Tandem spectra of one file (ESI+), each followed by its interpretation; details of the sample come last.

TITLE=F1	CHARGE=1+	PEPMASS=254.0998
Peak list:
86.061   3
87.045   57 "C4H7O2+ loss of C6H10NNaO3"
88.048   3
101.060   5 "C5H9O2+ loss of C5H8NNaO3"
158.082   1
172.097   100 "C8H14NO3+ loss of C2H3NaO2"
173.100   10
186.112   7 "C9H16NO3+ loss of CHNaO2"
194.079   6 "C8H13NNaO3+ loss of C2H4O2"
254.100   16 "C10H17NNaO5+ (precursor)"
$$$$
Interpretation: [M+Na]+ of C10H17NO5; best candidate, uncertain: 2-[acetyl(2-acetyloxyethyl)amino]ethyl acetate, CC(=O)OCCN(CCOC(C)=O)C(C)=O. Class: Carboxylic acids and derivatives. RT 7.5 min.
Candidates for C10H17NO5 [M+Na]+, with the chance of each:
- 2-[acetyl(2-acetyloxyethyl)amino]ethyl acetate, CC(=O)OCCN(CCOC(C)=O)C(C)=O 65%
- something else 35%

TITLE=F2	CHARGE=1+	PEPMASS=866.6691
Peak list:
500.319   3 "C24H47NNaO8+"
501.330   1
686.619   1
731.458   3
866.669   100 "C48H93NNaO10+ (precursor)"
$$$$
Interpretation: Ion C48H93NNaO10+, likely [M+Na]+ of C48H93NO10; structure open. A better scan would help confirm this. RT 7.5 min.

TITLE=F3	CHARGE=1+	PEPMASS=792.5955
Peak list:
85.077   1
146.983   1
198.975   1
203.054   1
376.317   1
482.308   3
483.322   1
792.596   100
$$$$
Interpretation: Ion C44H83NNaO9+, likely [M+Na]+ of C44H83NO9; structure open. RT 7.5 min.

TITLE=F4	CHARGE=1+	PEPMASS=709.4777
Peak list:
79.055   3
81.070   15 "C6H9+"
83.086   5 "C6H11+"
85.102   5 "C6H13+"
91.055   2
93.070   3
95.086   16 "C7H11+"
97.102   3
102.068   3
107.086   2
109.101   7 "C8H13+"
117.091   2
121.101   4
123.117   4 "C9H15+"
124.081   2
134.982   100 "CH5NaO4P+"
135.117   2
137.132   2
146.094   2
263.237   2
453.239   5 "C22H39NaO6P+"
575.503   18
576.506   9
577.509   2
597.485   65
598.488   30
599.499   13
709.473   32 "C38H71NaO8P+ (precursor)"
$$$$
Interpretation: Tentatively CCCCCC=CCC=CCCCCCCCCCC(=O)OC(COC(=O)CCCCCCCCCCCCC)COP(=O)(O)OC or a related isomer (C38H71O8P, [M+Na]+). Class: Glycerophospholipids. RT 7.5 min.
Candidates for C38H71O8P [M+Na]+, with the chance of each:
- CCCCCC=CCC=CCCCCCCCC(=O)OC(COC(=O)CCCCCCCCCCCCCCC)COP(=O)(O)OC 21%
- CCCC=CCC=CCCCCCCCC(=O)OC(COC(=O)CCCCCCCCCCCCCCCCC)COP(=O)(O)OC 4%
- CCCCCC=CCC=CCCCCCCCCCC(=O)OC(COC(=O)CCCCCCCCCCCCC)COP(=O)(O)OC 3%
- CCCCCCC=CCC=CCCCCCCCC(=O)OC(COC(=O)CCCCCCCCCCCCCC)COP(=O)(O)OC 3%
- something else 69%

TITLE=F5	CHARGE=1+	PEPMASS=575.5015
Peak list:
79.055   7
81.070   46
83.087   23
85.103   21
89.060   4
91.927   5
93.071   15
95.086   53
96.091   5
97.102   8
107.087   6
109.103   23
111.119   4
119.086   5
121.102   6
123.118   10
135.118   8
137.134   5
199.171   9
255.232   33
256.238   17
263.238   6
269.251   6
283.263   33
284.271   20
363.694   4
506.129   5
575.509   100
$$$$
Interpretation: By mass alone: 121.102 C9H13+, 119.086 C9H11+, 95.086 C7H11+, 89.060 C4H9O2+, 81.070 C6H9+. Candidate ion formulas, none certain: C37H67O4+ 0.23. RT 7.6 min.

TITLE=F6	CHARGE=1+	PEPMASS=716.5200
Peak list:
79.055   10 "C6H7+"
80.055   10
81.070   52 "C6H9+"
83.087   9 "C6H11+"
85.102   10 "C6H13+"
89.061   9
95.086   55 "C7H11+"
97.102   20 "C7H13+"
102.069   10
109.103   28
117.092   9 "C6H13O2+"
121.103   12
123.118   11 "C9H15+"
124.939   25
133.088   7
137.134   8 "C10H17+"
142.950   8
184.075   20 "C12H10NO+"
263.241   7
437.210   20
461.204   53
575.502   100
576.506   42
589.529   8
600.516   21 "C35H71NO4P+ loss of C4H4O4"
601.525   25
619.476   22 "C37H66NO4P+•"
620.483   8 "C37H67NO4P+ loss of C2H8O4"
$$$$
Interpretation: Tentative composition C39H75NO8P+. Class: Glycerophospholipids. RT 7.6 min.

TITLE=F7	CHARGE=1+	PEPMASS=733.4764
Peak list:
79.055   4
81.070   18 "C6H9+"
83.086   5 "C6H11+"
91.054   3
93.070   6 "C7H9+"
95.086   16 "C7H11+"
97.101   3
105.070   2
107.086   3
109.101   7 "C8H13+"
119.086   2
121.101   4 "C9H13+"
123.117   5 "C9H15+"
133.101   2
134.982   100 "CH5NaO4P+"
135.117   2
137.132   2
149.132   2
156.964   2
453.237   8
454.240   2
599.503   16
600.507   8
601.511   2
621.485   77
622.488   40
623.494   9
733.473   35 "C40H71NaO8P+ (precursor)"
$$$$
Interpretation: Tentatively CCCCCC=CCC=CCCCCCCCC(=O)OCC(COP(=O)(O)OC)OC(=O)CCCCCCCC=CCC=CCCCCC or a related isomer (C40H71O8P, [M+Na]+). RT 7.6 min.
Candidates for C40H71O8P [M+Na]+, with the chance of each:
- CCCCCC=CCC=CCCCCCCCC(=O)OCC(COP(=O)(O)OC)OC(=O)CCCCCCCC=CCC=CCCCCC 61%
- CCC=CCC=CCC=CCCCCCCCCCC(=O)OC(COC(=O)CCCCCCCC=CCCCCCC)COP(=O)(O)OC 4%
- something else 35%

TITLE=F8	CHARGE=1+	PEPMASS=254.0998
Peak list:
86.061   3
87.045   53 "C4H7O2+ loss of C6H10NNaO3"
88.048   3
101.060   4 "C5H9O2+ loss of C5H8NNaO3"
158.081   1
172.097   100 "C8H14NO3+ loss of C2H3NaO2"
173.100   11
186.112   7 "C9H16NO3+ loss of CHNaO2"
194.079   6 "C8H13NNaO3+ loss of C2H4O2"
254.100   16 "C10H17NNaO5+ (precursor)"
$$$$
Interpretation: [M+Na]+ of C10H17NO5; best candidate, uncertain: 2-[acetyl(2-acetyloxyethyl)amino]ethyl acetate, CC(=O)OCCN(CCOC(C)=O)C(C)=O. Class: Carboxylic acids and derivatives. RT 7.6 min.
Candidates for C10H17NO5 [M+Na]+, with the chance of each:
- 2-[acetyl(2-acetyloxyethyl)amino]ethyl acetate, CC(=O)OCCN(CCOC(C)=O)C(C)=O 65%
- something else 35%

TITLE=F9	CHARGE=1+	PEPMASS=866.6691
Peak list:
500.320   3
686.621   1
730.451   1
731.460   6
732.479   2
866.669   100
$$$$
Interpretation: Tentative composition C48H93NNaO10+. A better scan would help confirm this. RT 7.6 min.

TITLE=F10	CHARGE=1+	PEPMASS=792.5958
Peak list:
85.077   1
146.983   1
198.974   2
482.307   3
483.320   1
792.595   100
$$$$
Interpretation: Tentative composition C44H83NNaO9+. A better scan would help confirm this. RT 7.6 min.

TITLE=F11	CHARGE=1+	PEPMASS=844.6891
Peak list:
79.055   6 "C6H7+"
81.071   13
83.087   7
93.071   6
95.087   14
97.103   7
107.087   5 "C8H11+"
109.103   9
119.087   9
121.103   8
133.103   9
245.230   9
250.256   6
262.253   64 "C18H32N+"
263.238   6 "C18H31O+"
263.262   11
280.263   56 "C18H34NO+"
281.271   9
298.274   24 "C18H36NO2+"
384.389   8
628.613   6
646.613   18 "C42H80NO3+ loss of C6H14O7"
647.615   10 "C46H79O+ loss of C2H15NO9"
664.623   100 "C42H82NO4+ loss of C6H12O6"
665.626   57 "C46H81O2+ loss of C2H13NO8"
666.641   8 "C42H84NO4+ loss of C6H10O6"
682.635   31 "C42H84NO5+ loss of C6H10O5"
683.635   15 "C46H83O3+ loss of C2H11NO7"
$$$$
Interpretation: Tentatively the lipid HexCer 42:1;O4 (C48H93NO10, [M+H]+). RT 7.6 min.

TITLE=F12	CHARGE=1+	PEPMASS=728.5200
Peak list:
79.055   8 "C6H7+"
81.071   41 "C6H9+"
83.086   8 "C6H11+"
91.055   5 "C7H7+"
93.070   13 "C7H9+"
95.086   38 "C7H11+"
97.102   6 "C7H13+"
105.070   5 "C8H9+"
107.086   9 "C8H11+"
109.102   19 "C8H13+"
113.000   4 "CH6O4P+"
119.086   5 "C9H11+"
121.101   10 "C9H13+"
123.117   11 "C9H15+"
133.103   6
135.119   6
137.133   4 "C10H17+"
147.117   4
149.133   5 "C11H17+"
156.964   4
161.132   4 "C12H17+"
169.026   11 "C4H10O5P+"
175.151   4
263.237   8
337.274   5 "C21H37O3+"
599.503   100 "C39H67O4+ loss of CH8NO4P"
600.507   52
601.514   15
$$$$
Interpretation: Likely CCCCCC=CCC=CCCCCCCCC(=O)OCC(COP(=O)(O)OC)OC(=O)CCCCCCCC=CCC=CCCCCC or a close isomer (C40H71O8P, [M+NH4]+). RT 7.6 min.
Candidates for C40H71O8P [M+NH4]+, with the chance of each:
- CCCCCC=CCC=CCCCCCCCC(=O)OCC(COP(=O)(O)OC)OC(=O)CCCCCCCC=CCC=CCCCCC 72%
- CCC=CCC=CCC=CCCCCCCCCCC(=O)OC(COC(=O)CCCCCCCC=CCCCCCC)COP(=O)(O)OC 3%
- something else 25%

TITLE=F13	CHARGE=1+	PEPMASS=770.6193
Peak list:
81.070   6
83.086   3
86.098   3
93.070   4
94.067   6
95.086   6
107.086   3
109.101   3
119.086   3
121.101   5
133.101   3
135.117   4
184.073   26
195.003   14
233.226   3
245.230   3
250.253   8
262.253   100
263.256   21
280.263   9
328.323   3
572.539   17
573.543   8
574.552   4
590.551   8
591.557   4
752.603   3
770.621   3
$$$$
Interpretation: By mass alone: 95.086 C7H11+, 81.070 C6H9+. RT 7.6 min.

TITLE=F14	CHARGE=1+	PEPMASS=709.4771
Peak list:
79.055   3
81.070   15 "C6H9+"
83.086   5 "C6H11+"
85.102   5 "C6H13+"
89.060   2
91.055   2
93.070   4
95.086   16 "C7H11+"
97.101   3
102.068   3
105.070   2
107.086   3
109.101   7 "C8H13+"
121.101   3
123.117   5 "C9H15+"
134.982   100 "CH5NaO4P+"
135.117   2
137.133   2
146.094   2
447.345   2
453.238   4 "C22H39NaO6P+"
575.503   18
576.506   8
596.467   4
597.485   68
598.488   36
599.499   12
709.475   36 "C38H71NaO8P+ (precursor)"
$$$$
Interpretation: Tentatively CCCCCC=CCC=CCCCCCCCCCC(=O)OC(COC(=O)CCCCCCCCCCCCC)COP(=O)(O)OC or a related isomer (C38H71O8P, [M+Na]+). Class: Glycerophospholipids. RT 7.6 min.
Candidates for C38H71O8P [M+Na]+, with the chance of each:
- CCCCCC=CCC=CCCCCCCCC(=O)OC(COC(=O)CCCCCCCCCCCCCCC)COP(=O)(O)OC 21%
- CCCC=CCC=CCCCCCCCC(=O)OC(COC(=O)CCCCCCCCCCCCCCCCC)COP(=O)(O)OC 4%
- CCCCCC=CCC=CCCCCCCCCCC(=O)OC(COC(=O)CCCCCCCCCCCCC)COP(=O)(O)OC 3%
- CCCCCCC=CCC=CCCCCCCCC(=O)OC(COC(=O)CCCCCCCCCCCCCC)COP(=O)(O)OC 3%
- something else 69%

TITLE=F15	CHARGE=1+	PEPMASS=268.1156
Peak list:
86.061   2
87.045   46 "C4H7O2+ loss of C7H12NNaO3"
88.048   1
90.977   6
98.986   6
101.060   57 "C5H9O2+ loss of C6H10NNaO3"
102.065   4
109.102   1
158.083   1
172.097   68 "C8H14NO3+ loss of C3H5NaO2"
173.103   6
186.112   100 "C9H16NO3+ loss of C2H3NaO2"
187.116   15
194.082   4 "C10H12NO3+ loss of CH7NaO2"
200.131   2
208.098   4
268.115   25 "C11H19NNaO5+ (precursor)"
$$$$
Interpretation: Ion C11H19NNaO5+, likely [M+Na]+ of C11H19NO5; structure open. Class: Carboxylic acids and derivatives. Another ion of the same compound would help confirm this. RT 7.7 min.

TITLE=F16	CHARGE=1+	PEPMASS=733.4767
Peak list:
79.055   4 "C6H7+"
81.070   19 "C6H9+"
83.086   3
91.055   2
93.070   6 "C7H9+"
95.086   15 "C7H11+"
97.102   2
107.086   4 "C8H11+"
109.101   6 "C8H13+"
119.086   2
121.101   5 "C9H13+"
123.117   4
133.102   3
134.982   100 "CH5NaO4P+"
135.117   2
156.964   2
161.132   2
184.073   3
263.237   2
453.238   7 "C22H39NaO6P+"
454.241   2
599.503   13
600.509   6
601.512   2
621.485   63
622.488   35
623.497   8
733.472   28 "C40H71NaO8P+ (precursor)"
$$$$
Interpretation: Tentatively CCCCCC=CCC=CCCCCCCCC(=O)OCC(COP(=O)(O)OC)OC(=O)CCCCCCCC=CCC=CCCCCC or a related isomer (C40H71O8P, [M+Na]+). A better scan would help confirm this. RT 7.7 min.
Candidates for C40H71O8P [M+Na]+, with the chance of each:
- CCCCCC=CCC=CCCCCCCCC(=O)OCC(COP(=O)(O)OC)OC(=O)CCCCCCCC=CCC=CCCCCC 57%
- CCC=CCC=CCC=CCCCCCCCCCC(=O)OC(COC(=O)CCCCCCCC=CCCCCCC)COP(=O)(O)OC 3%
- something else 40%

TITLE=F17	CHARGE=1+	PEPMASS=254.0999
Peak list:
86.061   2
87.045   51 "C4H7O2+ loss of C6H10NNaO3"
88.048   3
101.060   4
158.081   1
172.097   100 "C8H14NO3+ loss of C2H3NaO2"
173.100   11
186.112   8 "C9H16NO3+ loss of CHNaO2"
194.079   6 "C8H13NNaO3+ loss of C2H4O2"
254.100   16 "C10H17NNaO5+ (precursor)"
$$$$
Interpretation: [M+Na]+ of C10H17NO5; best candidate, uncertain: 2-[acetyl(2-acetyloxyethyl)amino]ethyl acetate, CC(=O)OCCN(CCOC(C)=O)C(C)=O. RT 7.7 min.
Candidates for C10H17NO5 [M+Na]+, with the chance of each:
- 2-[acetyl(2-acetyloxyethyl)amino]ethyl acetate, CC(=O)OCCN(CCOC(C)=O)C(C)=O 65%
- something else 35%

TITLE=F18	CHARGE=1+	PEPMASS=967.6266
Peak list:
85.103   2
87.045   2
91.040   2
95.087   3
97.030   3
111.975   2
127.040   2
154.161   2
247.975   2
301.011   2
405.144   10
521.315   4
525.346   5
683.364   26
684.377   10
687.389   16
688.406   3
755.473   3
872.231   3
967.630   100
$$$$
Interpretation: By mass alone: 127.040 C6H7O3+, 87.045 C4H7O2+. RT 7.7 min.

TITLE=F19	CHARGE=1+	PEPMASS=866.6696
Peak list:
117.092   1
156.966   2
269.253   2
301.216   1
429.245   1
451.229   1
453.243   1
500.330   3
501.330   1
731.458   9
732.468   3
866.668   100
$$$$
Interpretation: Tentative composition C48H93NNaO10+. A better scan would help confirm this. RT 7.7 min.

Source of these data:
Sample origin: Zea mays
Acquired on: Q-Exactive
Method: Q-Exactive LC-MS/MS
Health: infected
Project: 3D-Maize I
Keywords: Maize, Metabolomics, LC-MS/MS
MassIVE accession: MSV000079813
